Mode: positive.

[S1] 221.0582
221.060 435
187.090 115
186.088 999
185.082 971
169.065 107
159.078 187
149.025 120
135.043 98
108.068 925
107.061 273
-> Likely formula C10H9ClN4 ([M+H]+, ion C10H10ClN4+). This scan alone may not settle the call. Estimated probability 0.75. It comes off at 0.5 min.
Annotated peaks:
  107.061 = C6H7N2+
  185.082 = C10H9N4+ (HCl lost)
  221.060 = C10H10ClN4+ (precursor)

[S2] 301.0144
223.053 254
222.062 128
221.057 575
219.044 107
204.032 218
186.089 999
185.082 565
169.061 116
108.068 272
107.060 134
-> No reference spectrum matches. Tentative formulas, best first: C10H10ClN4O3S+ (score 0.15, explains 76%). Precursor loses SO3 to 221.057. It comes off at 0.6 min.

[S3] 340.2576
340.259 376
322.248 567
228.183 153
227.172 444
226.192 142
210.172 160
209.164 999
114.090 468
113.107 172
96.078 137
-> Likely formula C18H33N3O3 ([M+H]+, ion C18H34N3O3+). This scan alone may not settle the call. Estimated probability 0.83. It comes off at 2.9 min.
Annotated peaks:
  113.107 = C6H13N2+
  114.090 = C6H12NO+
  209.164 = C12H21N2O+
  322.248 = C18H32N3O2+ (H2O lost)
  340.259 = C18H34N3O3+ (precursor)
Ranked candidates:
  O=C1CCCCCNC(=O)CCCCCNC(=O)CCCCCN1 as [M+H]+ 0.46
  6-[6-(6-aminohexanoylamino)hexanoylamino]hexanoic acid, NCCCCCC(=O)NCCCCCC(=O)NCCCCCC(=O)O as [M+H-H2O]+ 0.04
  other 0.50

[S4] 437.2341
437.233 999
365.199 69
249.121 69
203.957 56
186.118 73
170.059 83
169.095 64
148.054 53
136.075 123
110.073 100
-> Tentative composition C18H38NaO10+. Another ion of the same compound would help confirm this. It comes off at 3.3 min.

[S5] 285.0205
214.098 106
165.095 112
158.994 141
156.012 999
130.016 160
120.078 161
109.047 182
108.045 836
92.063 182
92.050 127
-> [M+H]+ of C10H9ClN4O2S; best candidate, uncertain: Sulfaclozine, Nc1ccc(S(=O)(=O)Nc2cncc(Cl)n2)cc1. Class: Benzene and substituted derivatives. Estimated probability 0.58. It comes off at 3.3 min.
Annotated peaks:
  92.050 = C6H6N+
  108.045 = C6H6NO+
  130.016 = C4H5ClN3+
  156.012 = C6H6NO2S+
Ranked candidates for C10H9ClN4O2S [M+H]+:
  Sulfaclozine, Nc1ccc(S(=O)(=O)Nc2cncc(Cl)n2)cc1 0.58
  Sulfachloropyridazine, Nc1ccc(S(=O)(=O)Nc2ccc(Cl)nn2)cc1 0.33
  other 0.09

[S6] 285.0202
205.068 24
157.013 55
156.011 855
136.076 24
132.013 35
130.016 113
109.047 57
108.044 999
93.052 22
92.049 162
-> [M+H]+ of C10H9ClN4O2S, probably Sulfachloropyridazine, Nc1ccc(S(=O)(=O)Nc2ccc(Cl)nn2)cc1. Class: Benzene and substituted derivatives. Estimated probability 0.78. It comes off at 3.4 min.
Annotated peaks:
  92.049 = C6H6N+ (*c1ccc(N)cc1)
  108.044 = C6H6NO+
  130.016 = C4H5ClN3+ (*Nc1ccc(Cl)nn1)
  156.011 = C6H6NO2S+ (*S(=O)(=O)c1ccc(N)cc1)
Ranked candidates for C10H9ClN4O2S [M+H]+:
  Sulfachloropyridazine, Nc1ccc(S(=O)(=O)Nc2ccc(Cl)nn2)cc1 0.78
  Sulfaclozine, Nc1ccc(S(=O)(=O)Nc2cncc(Cl)n2)cc1 0.04
  other 0.18

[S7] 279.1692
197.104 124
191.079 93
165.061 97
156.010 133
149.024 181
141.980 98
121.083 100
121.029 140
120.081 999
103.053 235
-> Likely formula C15H22N2O3 ([M+H]+, ion C15H23N2O3+). Class: Carboxylic acids and derivatives. Estimated probability 0.77. It comes off at 3.4 min.
Annotated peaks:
  120.081 = C8H10N+
  121.029 = C7H5O2+
  149.024 = C8H5O3+

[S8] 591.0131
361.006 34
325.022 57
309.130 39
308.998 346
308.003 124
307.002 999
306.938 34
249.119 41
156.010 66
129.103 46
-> Ion formula C20H18Cl2N8NaO4S2+; adduct and structure open. This scan alone may not settle the call. Estimated probability 0.95. It comes off at 3.4 min.
Annotated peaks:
  129.103 = C6H13N2O+

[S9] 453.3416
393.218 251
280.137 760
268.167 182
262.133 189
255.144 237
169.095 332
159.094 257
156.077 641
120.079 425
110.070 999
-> [M+H]+ of C24H44N4O4; best candidate, uncertain: O=C1CCCCCNC(=O)CCCCCNC(=O)CCCCCNC(=O)CCCCCN1. This scan alone may not settle the call. Estimated probability 0.60. It comes off at 3.8 min.
Annotated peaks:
  110.070 = C5H8N3+
  120.079 = C8H10N+
  156.077 = C6H10N3O2+
  255.144 = C11H19N4O3+
Ranked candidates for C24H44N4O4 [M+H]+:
  O=C1CCCCCNC(=O)CCCCCNC(=O)CCCCCNC(=O)CCCCCN1 0.60
  other 0.40

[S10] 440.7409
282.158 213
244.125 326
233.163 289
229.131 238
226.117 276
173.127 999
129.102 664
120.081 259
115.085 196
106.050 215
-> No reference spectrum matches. No formula scored well. Fragments with one fitting formula: 120.081 C8H10N+, 115.085 C5H11N2O+, 106.050 C3H8NO3+. It comes off at 3.9 min.

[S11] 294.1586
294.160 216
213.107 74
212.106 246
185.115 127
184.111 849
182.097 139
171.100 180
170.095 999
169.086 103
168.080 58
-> [M+H]+ of C18H19N3O, probably ondansetron, Cc1nccn1CC1CCc2c(c3ccccc3n2C)C1=O. Class: Indoles and derivatives. Estimated probability 0.71. It comes off at 4.1 min.
Annotated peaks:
  168.080 = C12H10N+
  170.095 = C12H12N+
  182.097 = C13H12N+
  184.111 = C13H14N+
  212.106 = C14H14NO+ (*CC1CCc2c(c3ccccc3n2C)C1=O)
  294.160 = C18H20N3O+ (precursor)
Ranked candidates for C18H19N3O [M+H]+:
  ondansetron, Cc1nccn1CC1CCc2c(c3ccccc3n2C)C1=O 0.71
  other 0.29

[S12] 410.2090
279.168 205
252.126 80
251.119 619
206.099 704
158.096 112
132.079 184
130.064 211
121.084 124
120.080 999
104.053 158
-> [M+H]+ of C20H31N3O4S; a weak lead is Met-Phe-Leu, CSCCC(N)C(=O)NC(Cc1ccccc1)C(=O)NC(CC(C)C)C(=O)O or something close to it. Class: Polypeptides. Estimated probability 0.52. It comes off at 4.5 min.
Annotated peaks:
  104.053 = C4H10NS+
  120.080 = C8H10N+
  130.064 = C9H8N+
  158.096 = C11H12N+
  206.099 = C12H16NS+
  252.126 = C10H22NO4S+
  279.168 = C15H23N2O3+
Ranked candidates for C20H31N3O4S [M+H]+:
  Met-Phe-Leu, CSCCC(N)C(=O)NC(Cc1ccccc1)C(=O)NC(CC(C)C)C(=O)O 0.33
  Met-Phe-Ile, CCC(C)C(NC(=O)C(Cc1ccccc1)NC(=O)C(N)CCSC)C(=O)O 0.06
  other 0.61

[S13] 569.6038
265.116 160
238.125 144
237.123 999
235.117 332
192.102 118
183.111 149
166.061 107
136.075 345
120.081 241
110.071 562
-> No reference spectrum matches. No formula scored well. Fragments with one fitting formula: 120.081 C8H10N+. It comes off at 4.5 min.

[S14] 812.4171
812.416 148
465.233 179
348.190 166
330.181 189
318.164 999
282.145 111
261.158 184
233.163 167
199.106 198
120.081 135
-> Tentative composition C40H58N7O11+. Estimated probability 0.69. It comes off at 4.7 min.
Annotated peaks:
  120.081 = C8H10N+
  199.106 = C9H15N2O3+
  330.181 = C18H24N3O3+
  812.416 = C40H58N7O11+ (precursor)
Ranked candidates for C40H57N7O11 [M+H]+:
  CC(C)CC(NC(=O)C(N)Cc1ccccc1)C(=O)NC(CO)C(=O)NC(Cc1ccccc1)C(=O)N1CCCC1C(=O)NC(C(=O)NC(C(=O)O)C(C)O)C(C)O (in silico) 0.13
  other 0.87

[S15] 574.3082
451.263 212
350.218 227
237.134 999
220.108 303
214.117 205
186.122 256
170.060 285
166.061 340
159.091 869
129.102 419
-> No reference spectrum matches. No formula scored well. It comes off at 4.7 min.

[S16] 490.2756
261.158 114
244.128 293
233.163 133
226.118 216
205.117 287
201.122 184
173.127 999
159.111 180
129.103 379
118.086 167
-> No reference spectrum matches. Tentative formulas, best first: C22H40N3O9+ (score 0.11, explains 87%). Fragments with one fitting formula: 118.086 C5H12NO2+. It comes off at 4.8 min.

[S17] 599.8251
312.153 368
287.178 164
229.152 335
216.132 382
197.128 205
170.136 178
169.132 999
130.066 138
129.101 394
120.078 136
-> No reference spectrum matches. No formula scored well. Fragments with one fitting formula: 130.066 C9H8N+. It comes off at 4.8 min.

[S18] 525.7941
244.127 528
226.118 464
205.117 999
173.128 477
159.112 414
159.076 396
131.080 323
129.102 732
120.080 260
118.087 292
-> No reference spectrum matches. No formula scored well. Fragments with one fitting formula: 131.080 C5H11N2O2+, 118.087 C5H12NO2+. It comes off at 4.9 min.

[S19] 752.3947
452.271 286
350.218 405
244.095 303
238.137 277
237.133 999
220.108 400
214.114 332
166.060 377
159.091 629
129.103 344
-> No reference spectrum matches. No formula scored well. Fragments with one fitting formula: 129.103 C6H13N2O+. It comes off at 5.0 min.

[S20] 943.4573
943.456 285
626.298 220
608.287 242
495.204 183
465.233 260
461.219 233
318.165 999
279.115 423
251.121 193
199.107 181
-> Tentative composition C45H67N8O12S+. Estimated probability 0.62. It comes off at 5.2 min.

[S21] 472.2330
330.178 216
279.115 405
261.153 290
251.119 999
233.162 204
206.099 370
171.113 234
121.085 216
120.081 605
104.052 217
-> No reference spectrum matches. No formula scored well. Fragments with one fitting formula: 120.081 C8H10N+. It comes off at 5.3 min.

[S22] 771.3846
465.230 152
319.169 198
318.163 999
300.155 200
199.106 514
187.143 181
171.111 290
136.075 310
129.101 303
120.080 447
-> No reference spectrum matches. No formula scored well. It comes off at 5.4 min.

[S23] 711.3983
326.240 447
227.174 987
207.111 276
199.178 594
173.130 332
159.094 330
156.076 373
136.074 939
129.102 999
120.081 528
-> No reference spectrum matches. No formula scored well. Fragments with one fitting formula: 120.081 C8H10N+. It comes off at 5.5 min.

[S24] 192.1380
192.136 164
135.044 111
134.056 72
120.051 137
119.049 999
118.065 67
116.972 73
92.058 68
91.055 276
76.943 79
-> Ion formula C12H18NO+; adduct and structure open. This scan alone may not settle the call. Estimated probability 0.98. It comes off at 6.0 min.
Annotated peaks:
  91.055 = C7H7+
  118.065 = C8H8N+ (C4H10O lost)
  119.049 = C8H7O+ (C4H11N lost)
  192.136 = C12H18NO+ (precursor)

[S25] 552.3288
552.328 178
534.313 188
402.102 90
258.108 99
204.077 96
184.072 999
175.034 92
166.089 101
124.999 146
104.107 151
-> Tentative composition C26H51NO9P+. This scan alone may not settle the call. Estimated probability 0.78. It comes off at 6.4 min.
Annotated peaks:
  104.107 = C5H14NO+
  124.999 = C2H6O4P+
  184.072 = C5H15NO4P+
  204.077 = C8H15NO3P+
  258.108 = C8H21NO6P+
  534.313 = C26H49NO8P+ (H2O lost)
  552.328 = C26H51NO9P+ (precursor)

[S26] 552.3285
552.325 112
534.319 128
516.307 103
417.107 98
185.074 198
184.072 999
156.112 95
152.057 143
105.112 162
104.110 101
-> Tentative composition C26H51NO9P+. This scan alone may not settle the call. Estimated probability 0.77. It comes off at 6.4 min.
Annotated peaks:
  184.072 = C5H15NO4P+
  516.307 = C26H47NO7P+ (2 H2O lost)
  534.319 = C26H49NO8P+ (H2O lost)
  552.325 = C26H51NO9P+ (precursor)

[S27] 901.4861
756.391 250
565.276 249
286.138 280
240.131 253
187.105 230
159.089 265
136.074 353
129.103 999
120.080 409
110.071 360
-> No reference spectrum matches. No formula scored well. It comes off at 6.6 min.

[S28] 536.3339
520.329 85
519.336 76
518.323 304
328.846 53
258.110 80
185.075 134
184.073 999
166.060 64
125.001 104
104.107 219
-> Likely formula C26H50NO8P ([M+H]+, ion C26H51NO8P+). Class: Glycerophospholipids. Estimated probability 0.74. It comes off at 7.1 min.
Annotated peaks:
  104.107 = C5H14NO+
  184.073 = C5H15NO4P+
  518.323 = C26H49NO7P+ (H2O lost)

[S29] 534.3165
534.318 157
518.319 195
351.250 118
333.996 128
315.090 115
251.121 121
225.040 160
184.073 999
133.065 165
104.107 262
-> Tentative composition C26H49NO8P+. It comes off at 7.2 min.

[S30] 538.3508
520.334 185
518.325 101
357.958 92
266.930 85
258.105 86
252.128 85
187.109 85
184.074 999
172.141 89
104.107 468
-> A weak lead: LPC 18:1;O, C26H52NO8P, [M+H]+. Estimated probability 0.59. It comes off at 7.2 min.
Annotated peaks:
  104.107 = C5H14NO+
  184.074 = C5H15NO4P+

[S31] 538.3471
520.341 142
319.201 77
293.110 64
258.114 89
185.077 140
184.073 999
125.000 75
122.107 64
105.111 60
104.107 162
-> A weak lead: LPC 18:1;O, C26H52NO8P, [M+H]+. Estimated probability 0.59. It comes off at 7.4 min.
Annotated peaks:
  104.107 = C5H14NO+
  125.000 = C2H6O4P+
  184.073 = C5H15NO4P+
  258.114 = C15H16NO3+
  319.201 = C16H32O4P+
  520.341 = C26H51NO7P+ (H2O lost)

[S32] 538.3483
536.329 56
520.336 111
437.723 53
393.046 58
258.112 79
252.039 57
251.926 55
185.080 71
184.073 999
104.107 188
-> A weak lead: LPC 18:1;O, C26H52NO8P, [M+H]+. Estimated probability 0.59. It comes off at 7.4 min.
Annotated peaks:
  104.107 = C5H14NO+
  184.073 = C5H15NO4P+
  185.080 = C9H13O4+
  258.112 = C15H16NO3+
  520.336 = C26H51NO7P+ (H2O lost)

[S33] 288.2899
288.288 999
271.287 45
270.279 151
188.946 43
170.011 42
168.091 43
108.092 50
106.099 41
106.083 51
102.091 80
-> Tentative composition C17H38NO2+. It comes off at 7.5 min.

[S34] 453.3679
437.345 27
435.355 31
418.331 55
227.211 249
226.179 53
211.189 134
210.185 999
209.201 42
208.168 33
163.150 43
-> Tentative composition C26H49N2O4+. Estimated probability 0.85. It comes off at 7.7 min.
Annotated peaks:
  209.201 = C13H25N2+
  210.185 = C13H24NO+
  226.179 = C13H24NO2+
  227.211 = C13H27N2O+
  418.331 = C26H44NO3+ (H2O + NH3 lost)

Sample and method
Source: Homo sapiens
Acquired on: maXis
Material: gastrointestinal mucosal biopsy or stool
Method: aqueous extract, maXis
Dataset: Human dataset
Keywords: Human, Gastrointestinal tract
